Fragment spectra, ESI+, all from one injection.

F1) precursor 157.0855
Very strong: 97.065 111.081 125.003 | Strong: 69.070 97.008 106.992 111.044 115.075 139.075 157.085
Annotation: C8H13O3+; most likely C8H12O3 as [M+H]+. No structure assigned. Elutes at 33 s.
Chance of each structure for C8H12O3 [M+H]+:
  6-(2-oxopropyl)oxan-2-one, CC(=O)CC1CCCC(=O)O1, p=0.07
  5-butanoyloxolan-2-one, CCCC(=O)C1CCC(=O)O1, p=0.05
  3-(3-oxobutyl)oxolan-2-one, CC(=O)CCC1CCOC1=O, p=0.03
  something else, p=0.85
Peak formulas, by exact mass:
  69.070 C5H9+ (C3H4O3 lost)
  97.065 C6H9O+ (C2H4O2 lost)
  111.044 C6H7O2+ (C2H6O lost)
  111.081 C7H11O+ (CH2O2 lost)
  115.075 C6H11O2+ (C2H2O lost)
  139.075 C8H11O2+ (H2O lost)
  157.085 C8H13O3+ precursor

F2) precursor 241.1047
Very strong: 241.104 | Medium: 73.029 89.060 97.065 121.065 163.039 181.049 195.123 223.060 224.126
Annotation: Small ions: 89.060 C4H9O2+, 73.029 C3H5O2+. Possible markers: 89.060 (polyethylene glycol unit). Elutes at 30 s.

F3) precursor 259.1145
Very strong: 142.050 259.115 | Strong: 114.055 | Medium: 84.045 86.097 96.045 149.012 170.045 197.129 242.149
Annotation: No confident match or formula. Elutes at 34 s.

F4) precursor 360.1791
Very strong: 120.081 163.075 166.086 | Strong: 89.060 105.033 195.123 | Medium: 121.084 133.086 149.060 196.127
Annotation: Tentative composition C20H26NO5+. A better scan would help confirm this. Elutes at 34 s.
Chance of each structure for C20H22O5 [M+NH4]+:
  Di(propylene glycol) dibenzoate, CC(COCC(C)OC(=O)c1ccccc1)OC(=O)c1ccccc1, p=0.16
  something else, p=0.84
Peak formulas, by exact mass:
  105.033 C7H5O+
  120.081 C8H10N+
  149.060 C9H9O2+
  163.075 C10H11O2+ (C10H15NO3 lost)
  166.086 C9H12NO2+ (C11H14O3 lost)
  195.123 C8H19O5+ (C12H7N lost)

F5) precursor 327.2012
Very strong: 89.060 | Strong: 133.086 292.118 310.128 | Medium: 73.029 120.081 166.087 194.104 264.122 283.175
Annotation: Small ions: 120.081 C8H10N+, 89.060 C4H9O2+, 73.029 C3H5O2+. Possible markers: 120.081 (phenylalanine immonium), 89.060 (polyethylene glycol unit). Elutes at 35 s.

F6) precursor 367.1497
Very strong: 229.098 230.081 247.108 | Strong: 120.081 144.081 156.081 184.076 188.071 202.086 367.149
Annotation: Ranked ion formulas (unconfirmed): C17H23N2O7+ (score 0.80, explains 88%). The first would be C17H22N2O7 as [M+H]+. Under C17H23N2O7+: fragments: 247.108 C13H15N2O3+, 230.081 C13H12NO3+, 229.098 C13H13N2O2+, 202.086 C12H12NO2+, 188.071 C11H10NO2+, 184.076 C12H10NO+, 156.081 C11H10N+, 144.081 C10H10N+, 120.081 C8H10N+. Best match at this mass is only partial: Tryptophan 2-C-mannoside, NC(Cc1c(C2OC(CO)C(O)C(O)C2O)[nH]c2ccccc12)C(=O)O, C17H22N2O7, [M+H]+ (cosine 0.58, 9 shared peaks). Elutes at 32 s.

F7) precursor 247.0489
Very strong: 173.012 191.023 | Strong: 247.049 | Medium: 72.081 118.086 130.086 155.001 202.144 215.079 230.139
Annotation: Reads as metal adduct ion. Elutes at 30 s.

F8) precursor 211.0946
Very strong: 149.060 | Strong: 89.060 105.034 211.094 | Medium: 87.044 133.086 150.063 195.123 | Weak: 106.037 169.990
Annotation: Tentative composition C9H16NaO4+. This ion alone may not settle the call. Elutes at 41 s.

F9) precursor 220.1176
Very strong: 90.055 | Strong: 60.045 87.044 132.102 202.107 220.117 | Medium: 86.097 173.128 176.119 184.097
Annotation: Likely pantothenic acid, CC(C)(CO)C(O)C(=O)NCCC(=O)O (C9H17NO5, [M+H]+). Elutes at 38 s.
Chance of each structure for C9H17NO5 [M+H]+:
  pantothenic acid, CC(C)(CO)C(O)C(=O)NCCC(=O)O, p=0.78
  something else, p=0.22
Peak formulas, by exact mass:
  60.045 C2H6NO+ (C7H12O4 lost)
  86.097 C5H12N+ (C4H6O5 lost)
  87.044 C4H7O2+ (C5H11NO3 lost)
  90.055 C3H8NO2+ (C6H10O3 lost)
  132.102 C6H14NO2+ (C3H4O3 lost)
  184.097 C9H14NO3+ (2 H2O lost)
  202.107 C9H16NO4+ (H2O lost)
  220.117 C9H18NO5+ precursor

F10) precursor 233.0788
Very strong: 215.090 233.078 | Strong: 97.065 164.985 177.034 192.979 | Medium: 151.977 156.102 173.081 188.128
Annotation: Tentative composition C11H14NaO4+. This ion alone may not settle the call. Much of the strong signal is not assigned to this ion. Elutes at 30 s.

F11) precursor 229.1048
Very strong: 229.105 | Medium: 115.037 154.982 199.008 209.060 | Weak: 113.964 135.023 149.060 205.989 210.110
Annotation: Tentative composition C9H18NaO5+. A better scan would help confirm this. Elutes at 39 s.

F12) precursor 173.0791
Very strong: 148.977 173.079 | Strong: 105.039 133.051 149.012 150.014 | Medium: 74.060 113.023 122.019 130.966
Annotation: Tentative composition C6H14NaO4+. This spectrum alone may not be enough to confirm it. Much of the strong signal is not assigned to this ion. Elutes at 42 s.

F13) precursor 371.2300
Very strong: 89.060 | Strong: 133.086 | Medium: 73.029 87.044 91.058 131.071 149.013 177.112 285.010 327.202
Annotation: [M+H]+ of C16H34O9; best candidate, uncertain: Octaethylene glycol, OCCOCCOCCOCCOCCOCCOCCOCCO. Elutes at 35 s.
Chance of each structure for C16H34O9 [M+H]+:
  Octaethylene glycol, OCCOCCOCCOCCOCCOCCOCCOCCO, p=0.63
  something else, p=0.37
Peak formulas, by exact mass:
  73.029 C3H5O2+
  87.044 C4H7O2+
  89.060 C4H9O2+
  131.071 C6H11O3+
  133.086 C6H13O3+
  177.112 C8H17O4+ (C8H18O5 lost)
  327.202 C14H31O8+ (C2H4O lost)

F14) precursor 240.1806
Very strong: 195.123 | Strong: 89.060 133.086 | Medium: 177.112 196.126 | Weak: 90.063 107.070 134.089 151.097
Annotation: Likely 3,6,9,12-Tetraoxatetradecan-1-ol, CCOCCOCCOCCOCCO (C10H22O5, [M+NH4]+). Elutes at 34 s.
Chance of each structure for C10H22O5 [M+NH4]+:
  3,6,9,12-Tetraoxatetradecan-1-ol, CCOCCOCCOCCOCCO, p=0.73
  something else, p=0.27
Peak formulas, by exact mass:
  89.060 C4H9O2+ (C6H17NO3 lost)
  107.070 C4H11O3+ (piece *OCCOCCO)
  151.097 C6H15O4+ (piece *OCCOCCOCCO)
  177.112 C8H17O4+ (C2H9NO lost)
  195.123 C8H19O5+ (C2H7N lost)

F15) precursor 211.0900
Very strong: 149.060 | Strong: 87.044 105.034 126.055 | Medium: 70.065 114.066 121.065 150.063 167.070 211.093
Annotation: Small ions: 70.065 C4H8N+. Possible markers: 70.065 (proline immonium). Elutes at 31 s.

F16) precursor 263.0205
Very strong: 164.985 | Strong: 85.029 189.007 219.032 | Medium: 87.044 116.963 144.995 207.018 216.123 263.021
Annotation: Mass differences fit CO2 to 219.032, C6H10O4 to 116.963. Small ions: 87.044 C4H7O2+, 85.029 C4H5O2+. Ranked ion formulas (unconfirmed): C9H11O7S+ (score 0.31, explains 74%). Elutes at 31 s.

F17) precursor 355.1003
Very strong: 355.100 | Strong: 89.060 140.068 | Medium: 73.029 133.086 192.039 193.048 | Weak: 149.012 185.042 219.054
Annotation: Tentative composition C14H20NaO9+. Elutes at 39 s.
Peak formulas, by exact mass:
  73.029 C3H5O2+
  89.060 C4H9O2+
  133.086 C6H13O3+
  185.042 C6H10NaO5+ (C8H10O4 lost)
  192.039 C8H9NaO4+•
  193.048 C8H10NaO4+ (C6H10O5 lost)
  355.100 C14H20NaO9+ precursor

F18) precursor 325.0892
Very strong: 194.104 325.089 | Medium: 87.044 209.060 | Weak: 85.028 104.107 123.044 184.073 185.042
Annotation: Tentative composition C13H18NaO8+. Elutes at 29 s.

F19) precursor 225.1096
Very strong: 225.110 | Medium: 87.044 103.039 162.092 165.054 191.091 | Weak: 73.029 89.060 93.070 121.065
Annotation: C10H18NaO4+; most likely C10H18O4 as [M+Na]+. No structure assigned. Elutes at 32 s.

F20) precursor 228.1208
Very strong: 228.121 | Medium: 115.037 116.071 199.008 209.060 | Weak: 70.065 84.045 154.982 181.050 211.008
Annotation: Tentative composition C9H19NNaO4+. A better scan would help confirm this. Elutes at 36 s.

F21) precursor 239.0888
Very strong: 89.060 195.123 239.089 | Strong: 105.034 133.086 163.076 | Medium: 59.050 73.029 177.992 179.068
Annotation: Tentative composition C10H16NaO5+. A better scan would help confirm this. Elutes at 42 s.
Peak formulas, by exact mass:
  59.050 C3H7O+ (C7H9NaO4 lost)
  73.029 C3H5O2+ (C7H11NaO3 lost)
  89.060 C4H9O2+ (C6H7NaO3 lost)
  105.034 C7H5O+ (C3H11NaO4 lost)
  133.086 C6H13O3+ (C4H3NaO2 lost)
  163.076 C10H11O2+ (H5NaO3 lost)
  179.068 C8H12NaO3+ (C2H4O2 lost)
  239.089 C10H16NaO5+ precursor

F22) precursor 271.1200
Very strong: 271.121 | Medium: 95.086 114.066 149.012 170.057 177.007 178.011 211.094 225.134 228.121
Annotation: Small ions: 95.086 C7H11+. Elutes at 33 s.

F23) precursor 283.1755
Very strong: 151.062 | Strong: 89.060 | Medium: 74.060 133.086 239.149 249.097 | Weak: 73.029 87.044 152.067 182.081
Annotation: The ion is C12H27O7+. A better scan would help confirm this. Much of the strong signal is not assigned to this ion. Elutes at 29 s.

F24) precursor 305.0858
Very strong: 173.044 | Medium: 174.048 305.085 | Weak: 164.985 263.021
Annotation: C11H14N4NaO5+; most likely C11H14N4O5 as [M+Na]+. No structure assigned. Elutes at 30 s.
Chance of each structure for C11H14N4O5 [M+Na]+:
  1-Methylinosine, Cn1cnc2c(ncn2C2OC(CO)C(O)C2O)c1=O, p=0.08
  6-O-methylinosine, COc1ncnc2c1ncn2C1OC(CO)C(O)C1O, p=0.03
  something else, p=0.89
Peak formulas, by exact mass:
  173.044 C6H6N4NaO+ (C5H8O4 lost)
  305.085 C11H14N4NaO5+ precursor

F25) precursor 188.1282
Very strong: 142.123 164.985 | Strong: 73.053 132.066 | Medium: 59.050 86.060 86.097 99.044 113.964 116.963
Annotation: The ion is C9H18NO3+. Elutes at 32 s.
Peak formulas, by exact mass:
  59.050 C3H7O+ (C6H11NO2 lost)
  86.060 C4H8NO+ (C5H10O2 lost)
  86.097 C5H12N+ (C4H6O3 lost)
  99.044 C5H7O2+ (C4H11NO lost)
  132.066 C5H10NO3+ (C4H8 lost)
  142.123 C8H16NO+ (CH2O2 lost)

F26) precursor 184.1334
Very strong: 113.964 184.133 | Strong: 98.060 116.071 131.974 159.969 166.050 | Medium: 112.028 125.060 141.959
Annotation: C10H18NO2+; most likely C10H17NO2 as [M+H]+. No structure assigned. Much of the strong signal is not assigned to this ion. Elutes at 29 s.

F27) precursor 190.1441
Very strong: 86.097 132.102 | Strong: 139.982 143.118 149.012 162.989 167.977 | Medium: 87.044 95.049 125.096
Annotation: Tentative composition C9H20NO3+. Elutes at 41 s.

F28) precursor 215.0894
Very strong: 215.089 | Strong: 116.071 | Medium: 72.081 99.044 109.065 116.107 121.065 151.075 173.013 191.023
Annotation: Small ions: 72.081 C4H10N+. Elutes at 31 s.

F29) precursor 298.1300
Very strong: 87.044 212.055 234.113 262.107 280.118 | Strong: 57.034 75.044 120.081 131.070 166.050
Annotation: C14H20NO6+; most likely C14H19NO6 as [M+H]+. No structure assigned. A better scan would help confirm this. Elutes at 35 s.
Chance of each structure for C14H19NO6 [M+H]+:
  O=C(O)C(Cc1ccccc1)NCC1(O)OCC(O)C1O, p=0.17
  O=C(O)C(Cc1ccccc1)NCC(=O)C(O)C(O)CO, p=0.14
  something else, p=0.69
Peak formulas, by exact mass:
  57.034 C3H5O+
  75.044 C3H7O2+
  87.044 C4H7O2+
  120.081 C8H10N+ (C6H10O6 lost)
  131.070 C6H11O3+ (C8H9NO3 lost)
  166.050 C8H8NO3+ (C6H12O3 lost)
  212.055 C9H10NO5+ (C5H10O lost)
  234.113 C13H16NO3+ (CH2O2 + H2O lost)
  262.107 C14H16NO4+ (2 H2O lost)
  280.118 C14H18NO5+ (H2O lost)

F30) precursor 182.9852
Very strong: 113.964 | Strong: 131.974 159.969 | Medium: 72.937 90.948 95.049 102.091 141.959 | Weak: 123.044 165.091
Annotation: Reads as inorganic or metal-containing ion. Elutes at 38 s.

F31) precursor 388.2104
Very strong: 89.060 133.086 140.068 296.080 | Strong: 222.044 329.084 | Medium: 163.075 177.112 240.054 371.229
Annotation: Tentative composition C22H30NO5+. A better scan would help confirm this. Much of the strong signal is not assigned to this ion. Elutes at 34 s.

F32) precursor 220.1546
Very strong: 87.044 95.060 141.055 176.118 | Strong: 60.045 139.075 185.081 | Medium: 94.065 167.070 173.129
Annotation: The ion is C10H22NO4+. A better scan would help confirm this. Much of the strong signal is not assigned to this ion. Elutes at 33 s.

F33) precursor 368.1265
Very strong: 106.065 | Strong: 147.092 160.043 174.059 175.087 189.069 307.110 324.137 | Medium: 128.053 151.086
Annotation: Tentatively CC1(C)SC(C(NC(=O)C(N)c2ccccc2)C(=O)O)NC1C(=O)O or a related isomer (C16H21N3O5S, [M+H]+). Class: Carboxylic acids and derivatives. Elutes at 36 s.
Chance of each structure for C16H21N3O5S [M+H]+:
  CC1(C)SC(C(NC(=O)C(N)c2ccccc2)C(=O)O)NC1C(=O)O, p=0.60
  something else, p=0.40
Peak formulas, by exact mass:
  106.065 C7H8N+
  128.053 C6H10NS+
  147.092 C9H11N2+
  151.086 C8H11N2O+
  160.043 C6H10NO2S+
  174.059 C7H12NO2S+ (C9H10N2O3 lost)
  175.087 C10H11N2O+ (C6H11NO4S lost)
  307.110 C15H19N2O3S+ (CH3NO2 lost)
  324.137 C15H22N3O3S+ (CO2 lost)

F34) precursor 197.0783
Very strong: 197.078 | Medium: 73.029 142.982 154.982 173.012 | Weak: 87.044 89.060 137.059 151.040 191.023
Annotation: C8H14NaO4+; most likely C8H14O4 as [M+Na]+. No structure assigned. Elutes at 31 s.

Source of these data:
Sample origin: Homo sapiens
Mass spectrometer: Q Exactive
Study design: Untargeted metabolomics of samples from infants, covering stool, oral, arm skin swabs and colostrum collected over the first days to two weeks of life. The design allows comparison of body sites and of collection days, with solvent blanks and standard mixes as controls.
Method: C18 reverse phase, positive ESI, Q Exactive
Material: feces
Extract: ethanol-water (9:1)
Time: day 4
